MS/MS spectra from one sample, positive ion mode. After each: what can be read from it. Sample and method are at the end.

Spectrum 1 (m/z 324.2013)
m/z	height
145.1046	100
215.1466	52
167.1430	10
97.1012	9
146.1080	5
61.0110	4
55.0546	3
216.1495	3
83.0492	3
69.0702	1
Best ion formula, uncertain: C14H30NO7+. Another ion of the same compound would help confirm this. Much of the strong signal is not assigned to this ion. tR 3.6 min.

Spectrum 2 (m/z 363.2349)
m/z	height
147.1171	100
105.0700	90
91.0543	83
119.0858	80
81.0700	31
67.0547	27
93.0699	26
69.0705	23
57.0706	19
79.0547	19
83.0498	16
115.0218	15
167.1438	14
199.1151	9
Tentative formulas, best first: C22H35O2S+ 0.86. Assuming C22H35O2S+: fragments: 199.1151 C11H19OS+, 167.1438 C11H19O+, 147.1171 C11H15+, 119.0858 C9H11+, 115.0218 C5H7OS+, 105.0700 C8H9+, 93.0699 C7H9+, 91.0543 C7H7+, 83.0498 C5H7O+, 81.0700 C6H9+, 79.0547 C6H7+, 69.0705 C5H9+, 67.0547 C5H7+, 57.0706 C4H9+. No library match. tR 4.2 min.

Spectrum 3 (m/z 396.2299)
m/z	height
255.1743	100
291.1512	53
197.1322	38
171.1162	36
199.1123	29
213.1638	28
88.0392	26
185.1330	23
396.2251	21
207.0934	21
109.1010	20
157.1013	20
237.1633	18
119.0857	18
Tentative formulas, best first: C21H35NO4P+ 0.79. The first would be C21H34NO4P as [M+H]+. Assuming C21H35NO4P+: main product ions: 255.1743 C18H23O+, 237.1633 C18H21+, 213.1638 C16H21+, 199.1123 C14H15O+, 197.1322 C15H17+, 185.1330 C14H17+, 171.1162 C13H15+, 157.1013 C12H13+, 119.0857 C9H11+, 109.1010 C8H13+. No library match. tR 4.8 min.

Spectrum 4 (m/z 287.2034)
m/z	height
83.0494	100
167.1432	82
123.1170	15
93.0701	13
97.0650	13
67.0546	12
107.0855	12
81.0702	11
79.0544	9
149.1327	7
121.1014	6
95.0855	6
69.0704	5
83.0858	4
Tentative formulas, best first: C16H31O2S+ 0.80. Assuming C16H31O2S+: fragment formulas: 167.1432 C11H19O+, 149.1327 C11H17+, 123.1170 C9H15+, 121.1014 C9H13+, 107.0855 C8H11+, 97.0650 C6H9O+, 95.0855 C7H11+, 93.0701 C7H9+, 83.0858 C6H11+, 83.0494 C5H7O+, 81.0702 C6H9+, 79.0544 C6H7+, 69.0704 C5H9+, 67.0546 C5H7+. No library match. tR 4.2 min.

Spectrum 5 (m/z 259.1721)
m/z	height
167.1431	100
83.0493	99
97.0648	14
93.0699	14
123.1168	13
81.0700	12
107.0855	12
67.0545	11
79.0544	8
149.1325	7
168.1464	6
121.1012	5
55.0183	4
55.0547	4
Best ion formula, uncertain: C14H27O2S+. Another ion of the same compound would help confirm this. tR 3.7 min.
Peak formulas, by exact mass: 167.1431: C11H19O+ | 149.1325: C11H17+ | 123.1168: C9H15+ | 121.1012: C9H13+ | 107.0855: C8H11+ | 97.0648: C6H9O+ | 93.0699: C7H9+ | 83.0493: C5H7O+ | 81.0700: C6H9+ | 79.0544: C6H7+ | 67.0545: C5H7+ | 55.0547: C4H7+ | 55.0183: C3H3O+

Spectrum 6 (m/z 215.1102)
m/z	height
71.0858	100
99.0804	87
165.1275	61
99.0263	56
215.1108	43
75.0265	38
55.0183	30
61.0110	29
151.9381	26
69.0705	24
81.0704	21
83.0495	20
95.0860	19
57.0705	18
Tentative formulas, best first: C11H19O2S+ 0.82. Assuming C11H19O2S+: peaks explained: 165.1275 C11H17O+, 99.0804 C6H11O+, 99.0263 C5H7S+, 95.0860 C7H11+, 83.0495 C5H7O+, 81.0704 C6H9+, 75.0265 C3H7S+, 71.0858 C5H11+, 69.0705 C5H9+, 61.0110 C2H5S+, 57.0705 C4H9+, 55.0183 C3H3O+. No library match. tR 4.6 min.

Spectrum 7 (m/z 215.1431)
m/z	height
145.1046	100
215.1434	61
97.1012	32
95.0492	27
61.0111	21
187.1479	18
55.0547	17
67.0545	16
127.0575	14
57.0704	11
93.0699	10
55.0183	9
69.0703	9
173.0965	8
The ion is C15H19O+. tR 4.0 min.

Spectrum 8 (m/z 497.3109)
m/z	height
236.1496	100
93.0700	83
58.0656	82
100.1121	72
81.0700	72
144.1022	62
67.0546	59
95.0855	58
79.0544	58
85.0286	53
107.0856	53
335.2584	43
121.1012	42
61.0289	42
Best ion formula, uncertain: C27H45O8+. tR 4.2 min.
Peak formulas, by exact mass: 335.2584: C21H35O3+ | 121.1012: C9H13+ | 107.0856: C8H11+ | 95.0855: C7H11+ | 93.0700: C7H9+ | 85.0286: C4H5O2+ | 81.0700: C6H9+ | 79.0544: C6H7+ | 67.0546: C5H7+ | 61.0289: C2H5O2+

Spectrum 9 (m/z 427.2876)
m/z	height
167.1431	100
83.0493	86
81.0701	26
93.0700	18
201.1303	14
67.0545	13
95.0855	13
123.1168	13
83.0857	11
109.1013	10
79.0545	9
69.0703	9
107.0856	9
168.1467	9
Best ion formula, uncertain: C24H43O4S+. tR 5.1 min.
Peak formulas, by exact mass: 201.1303: C11H21OS+ | 167.1431: C11H19O+ | 123.1168: C9H15+ | 109.1013: C8H13+ | 107.0856: C8H11+ | 95.0855: C7H11+ | 93.0700: C7H9+ | 83.0857: C6H11+ | 83.0493: C5H7O+ | 81.0701: C6H9+ | 79.0545: C6H7+ | 69.0703: C5H9+ | 67.0545: C5H7+

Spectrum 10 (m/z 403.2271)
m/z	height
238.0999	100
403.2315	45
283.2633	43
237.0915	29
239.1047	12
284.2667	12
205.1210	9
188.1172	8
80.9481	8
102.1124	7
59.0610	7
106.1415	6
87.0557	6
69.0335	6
Fragments with one fitting formula: 87.0557 C3H7N2O+, 69.0335 C4H5O+, 59.0610 C2H7N2+. No formula scored well. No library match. tR 4.6 min.

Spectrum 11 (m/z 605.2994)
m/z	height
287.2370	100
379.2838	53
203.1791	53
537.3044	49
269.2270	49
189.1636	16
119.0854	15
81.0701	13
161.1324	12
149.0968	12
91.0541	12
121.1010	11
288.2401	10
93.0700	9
Fragments with one fitting formula: 161.1324 C12H17+, 149.0968 C10H13O+, 121.1010 C9H13+, 119.0854 C9H11+, 93.0700 C7H9+, 91.0541 C7H7+, 81.0701 C6H9+. No formula scored well. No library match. tR 4.2 min.

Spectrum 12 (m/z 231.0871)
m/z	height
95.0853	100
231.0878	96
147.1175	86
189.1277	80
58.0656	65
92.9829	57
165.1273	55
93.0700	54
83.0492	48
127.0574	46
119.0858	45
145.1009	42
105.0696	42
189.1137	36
Fragments with one fitting formula: 105.0696 C8H9+, 95.0853 C7H11+, 93.0700 C7H9+, 58.0656 C3H8N+. No formula scored well. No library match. tR 3.8 min.

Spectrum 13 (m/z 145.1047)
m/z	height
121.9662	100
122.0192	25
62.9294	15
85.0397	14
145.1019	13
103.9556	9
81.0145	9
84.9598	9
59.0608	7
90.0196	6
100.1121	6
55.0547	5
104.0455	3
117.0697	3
Fragments with one fitting formula: 55.0547 C4H7+. No formula scored well. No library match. tR 3.7 min.

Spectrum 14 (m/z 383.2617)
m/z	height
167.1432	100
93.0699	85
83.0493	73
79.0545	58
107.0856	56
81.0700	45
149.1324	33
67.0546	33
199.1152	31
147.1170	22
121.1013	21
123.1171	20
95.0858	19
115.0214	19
Tentative formulas, best first: C22H39O3S+ 0.89. Assuming C22H39O3S+: main product ions: 199.1152 C11H19OS+, 167.1432 C11H19O+, 149.1324 C11H17+, 147.1170 C11H15+, 123.1171 C9H15+, 121.1013 C9H13+, 115.0214 C5H7OS+, 107.0856 C8H11+, 95.0858 C7H11+, 93.0699 C7H9+, 83.0493 C5H7O+, 81.0700 C6H9+, 79.0545 C6H7+, 67.0546 C5H7+. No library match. tR 4.3 min.

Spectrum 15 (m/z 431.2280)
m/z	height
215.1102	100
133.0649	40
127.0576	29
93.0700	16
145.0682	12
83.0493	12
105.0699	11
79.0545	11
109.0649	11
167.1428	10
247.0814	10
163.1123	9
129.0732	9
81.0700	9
Fragments with one fitting formula: 163.1123 C11H15O+, 109.0649 C7H9O+, 105.0699 C8H9+, 93.0700 C7H9+, 83.0493 C5H7O+, 81.0700 C6H9+, 79.0545 C6H7+. Tentative formulas, best first: C22H39O4S2+ 0.10. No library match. tR 3.8 min.

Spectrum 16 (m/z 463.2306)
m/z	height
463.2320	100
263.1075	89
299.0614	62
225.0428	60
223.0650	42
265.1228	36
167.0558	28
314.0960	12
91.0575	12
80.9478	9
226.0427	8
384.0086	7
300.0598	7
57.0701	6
Fragments with one fitting formula: 57.0701 C4H9+. No formula scored well. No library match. tR 5.2 min.

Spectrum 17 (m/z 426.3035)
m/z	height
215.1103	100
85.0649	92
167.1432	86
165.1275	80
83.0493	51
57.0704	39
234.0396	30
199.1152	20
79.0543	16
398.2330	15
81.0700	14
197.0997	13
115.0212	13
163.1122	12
Best ion formula, uncertain: C24H44NO3S+. tR 4.5 min.
Peak formulas, by exact mass: 215.1103: C11H19O2S+ | 199.1152: C11H19OS+ | 197.0997: C11H17OS+ | 167.1432: C11H19O+ | 165.1275: C11H17O+ | 163.1122: C11H15O+ | 115.0212: C5H7OS+ | 85.0649: C5H9O+ | 83.0493: C5H7O+ | 81.0700: C6H9+ | 79.0543: C6H7+ | 57.0704: C4H9+

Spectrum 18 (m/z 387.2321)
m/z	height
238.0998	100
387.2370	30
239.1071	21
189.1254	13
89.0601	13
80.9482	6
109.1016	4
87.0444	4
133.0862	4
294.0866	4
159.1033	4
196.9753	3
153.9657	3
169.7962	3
Tentative formulas, best first: C27H31O2+ 0.83. Assuming C27H31O2+: main product ions: 239.1071 C16H15O2+, 109.1016 C8H13+. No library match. tR 5.1 min.

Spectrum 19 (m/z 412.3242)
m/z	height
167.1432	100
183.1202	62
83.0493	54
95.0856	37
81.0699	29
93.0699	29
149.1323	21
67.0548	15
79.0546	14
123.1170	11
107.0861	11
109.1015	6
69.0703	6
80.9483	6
Tentative formulas, best first: C24H46NO2S+ 0.85. The first would be C24H45NO2S as [M+H]+. Assuming C24H46NO2S+: assigned ions: 183.1202 C11H19S+, 167.1432 C11H19O+, 149.1323 C11H17+, 123.1170 C9H15+, 109.1015 C8H13+, 107.0861 C8H11+, 95.0856 C7H11+, 93.0699 C7H9+, 83.0493 C5H7O+, 81.0699 C6H9+, 79.0546 C6H7+, 69.0703 C5H9+, 67.0548 C5H7+. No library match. tR 5.2 min.

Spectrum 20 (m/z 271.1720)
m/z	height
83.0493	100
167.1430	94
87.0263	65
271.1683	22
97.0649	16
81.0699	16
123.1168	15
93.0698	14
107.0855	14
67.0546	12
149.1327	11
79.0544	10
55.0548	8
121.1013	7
Tentative formulas, best first: C15H27O2S+ 0.82. Assuming C15H27O2S+: fragment formulas: 167.1430 C11H19O+, 149.1327 C11H17+, 123.1168 C9H15+, 121.1013 C9H13+, 107.0855 C8H11+, 97.0649 C6H9O+, 93.0698 C7H9+, 87.0263 C4H7S+, 83.0493 C5H7O+, 81.0699 C6H9+, 79.0544 C6H7+, 67.0546 C5H7+, 55.0548 C4H7+. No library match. tR 3.9 min.

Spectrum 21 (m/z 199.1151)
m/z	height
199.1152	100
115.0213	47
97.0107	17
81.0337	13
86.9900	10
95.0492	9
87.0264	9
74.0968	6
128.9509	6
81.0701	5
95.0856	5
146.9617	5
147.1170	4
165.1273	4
C11H19OS+; most likely C11H18OS as [M+H]+. No structure assigned. tR 4.3 min.
Peak formulas, by exact mass: 199.1152: C11H19OS+ (precursor) | 165.1273: C11H17O+ | 147.1170: C11H15+ | 115.0213: C5H7OS+ | 97.0107: C5H5S+ | 95.0856: C7H11+ | 95.0492: C6H7O+ | 87.0264: C4H7S+ | 86.9900: C3H3OS+ | 81.0701: C6H9+ | 81.0337: C5H5O+

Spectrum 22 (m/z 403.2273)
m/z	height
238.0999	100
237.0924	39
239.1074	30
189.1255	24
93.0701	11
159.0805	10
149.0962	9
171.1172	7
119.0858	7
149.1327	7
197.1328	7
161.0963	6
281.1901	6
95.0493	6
Tentative formulas, best first: C27H31O3+ 0.75. Assuming C27H31O3+: fragments: 281.1901 C20H25O+, 239.1074 C16H15O2+, 237.0924 C16H13O2+, 197.1328 C15H17+, 171.1172 C13H15+, 161.0963 C11H13O+, 159.0805 C11H11O+, 149.1327 C11H17+, 149.0962 C10H13O+, 119.0858 C9H11+, 95.0493 C6H7O+, 93.0701 C7H9+. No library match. tR 4.2 min.

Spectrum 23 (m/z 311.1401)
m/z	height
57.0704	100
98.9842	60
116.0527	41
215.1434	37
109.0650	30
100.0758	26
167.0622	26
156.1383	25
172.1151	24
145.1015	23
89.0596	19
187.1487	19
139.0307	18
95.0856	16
Fragments with one fitting formula: 145.1015 C11H13+, 109.0650 C7H9O+, 100.0758 C5H10NO+, 95.0856 C7H11+, 89.0596 C4H9O2+, 57.0704 C4H9+. Possible markers: 89.0596 (polyethylene glycol unit). No formula scored well. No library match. tR 4.3 min.

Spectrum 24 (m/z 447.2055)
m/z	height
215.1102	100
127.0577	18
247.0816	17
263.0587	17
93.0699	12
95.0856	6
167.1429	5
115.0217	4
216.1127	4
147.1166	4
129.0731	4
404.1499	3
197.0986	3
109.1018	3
Best ion formula, uncertain: C22H31N4O4S+. tR 4.8 min.
Peak formulas, by exact mass: 263.0587: C11H11N4O2S+ | 247.0816: C11H11N4O3+ | 215.1102: C11H19O2S+ | 167.1429: C11H19O+ | 127.0577: C7H11S+ | 115.0217: C5H7OS+ | 95.0856: C7H11+ | 93.0699: C7H9+

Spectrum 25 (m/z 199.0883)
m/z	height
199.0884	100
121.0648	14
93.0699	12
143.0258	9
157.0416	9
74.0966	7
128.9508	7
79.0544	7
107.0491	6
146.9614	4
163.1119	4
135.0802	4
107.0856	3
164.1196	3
Best ion formula, uncertain: C11H16ClO+. tR 3.8 min.
Peak formulas, by exact mass: 199.0884: C11H16ClO+ (precursor) | 164.1196: C11H16O+• | 163.1119: C11H15O+ | 157.0416: C8H10ClO+ | 143.0258: C7H8ClO+ | 135.0802: C9H11O+ | 121.0648: C8H9O+ | 107.0856: C8H11+ | 107.0491: C7H7O+ | 93.0699: C7H9+ | 79.0544: C6H7+

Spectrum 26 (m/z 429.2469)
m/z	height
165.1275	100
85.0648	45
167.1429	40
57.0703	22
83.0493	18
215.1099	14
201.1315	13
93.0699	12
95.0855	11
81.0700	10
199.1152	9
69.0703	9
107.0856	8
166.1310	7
Fragments with one fitting formula: 107.0856 C8H11+, 95.0855 C7H11+, 93.0699 C7H9+, 85.0648 C5H9O+, 83.0493 C5H7O+, 81.0700 C6H9+, 69.0703 C5H9+, 57.0703 C4H9+. Tentative formulas, best first: C26H37O3S+ 0.27. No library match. tR 4.6 min.

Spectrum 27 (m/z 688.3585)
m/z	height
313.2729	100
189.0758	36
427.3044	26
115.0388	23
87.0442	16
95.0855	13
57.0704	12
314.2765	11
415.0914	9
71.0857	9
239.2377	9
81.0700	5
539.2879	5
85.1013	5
Fragments with one fitting formula: 115.0388 C5H7O3+, 95.0855 C7H11+, 87.0442 C4H7O2+, 81.0700 C6H9+, 71.0857 C5H11+, 57.0704 C4H9+. No formula scored well. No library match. tR 4.4 min.

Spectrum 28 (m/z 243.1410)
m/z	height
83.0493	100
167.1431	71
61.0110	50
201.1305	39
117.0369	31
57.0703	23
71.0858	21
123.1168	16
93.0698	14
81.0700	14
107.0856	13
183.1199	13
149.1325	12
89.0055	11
Tentatively S-(3-oxoundec-4-enyl) ethanethioate, CCCCCCC=CC(=O)CCSC(C)=O or a related isomer (C13H22O2S, [M+H]+). Class: Fatty Acyls. tR 4.7 min.
Peak formulas, by exact mass: 201.1305: C11H21OS+ | 183.1199: C11H19S+ | 167.1431: C11H19O+ | 149.1325: C11H17+ | 123.1168: C9H15+ | 117.0369: C5H9OS+ | 107.0856: C8H11+ | 93.0698: C7H9+ | 89.0055: C3H5OS+ | 83.0493: C5H7O+ | 81.0700: C6H9+ | 71.0858: C5H11+ | 61.0110: C2H5S+ | 57.0703: C4H9+
Structure candidates for C13H22O2S [M+H]+, most likely first: S-(3-oxoundec-4-enyl) ethanethioate, CCCCCCC=CC(=O)CCSC(C)=O 0.19 | other 0.81

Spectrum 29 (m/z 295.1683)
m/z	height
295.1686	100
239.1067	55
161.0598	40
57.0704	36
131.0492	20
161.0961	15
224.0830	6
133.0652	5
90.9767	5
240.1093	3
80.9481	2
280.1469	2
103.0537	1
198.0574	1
[M+H]+ of C20H22O2; best candidate, uncertain: 1-(4-tert-butylphenyl)-3-(4-methoxyphenyl)prop-2-en-1-one, COc1ccc(C=CC(=O)c2ccc(C(C)(C)C)cc2)cc1. tR 4.9 min.
Peak formulas, by exact mass: 295.1686: C20H23O2+ (precursor) | 239.1067: C16H15O2+ | 224.0830: C15H12O2+• | 161.0961: C11H13O+ | 161.0598: C10H9O2+ | 133.0652: C9H9O+ | 131.0492: C9H7O+ | 57.0704: C4H9+
Structure candidates for C20H22O2 [M+H]+, most likely first: 1-(4-tert-butylphenyl)-3-(4-methoxyphenyl)prop-2-en-1-one, COc1ccc(C=CC(=O)c2ccc(C(C)(C)C)cc2)cc1 0.54 | 1-(4-tert-butylphenyl)-3-(3-methoxyphenyl)prop-2-en-1-one, COc1cccc(C=CC(=O)c2ccc(C(C)(C)C)cc2)c1 0.04 | other 0.42

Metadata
Source given for the study: environmental samples
Acquired on: Q Exactive
Preparation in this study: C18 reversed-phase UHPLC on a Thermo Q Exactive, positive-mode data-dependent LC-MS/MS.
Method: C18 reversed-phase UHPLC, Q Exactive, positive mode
Project: EMP 500 Metabolomics
Keywords: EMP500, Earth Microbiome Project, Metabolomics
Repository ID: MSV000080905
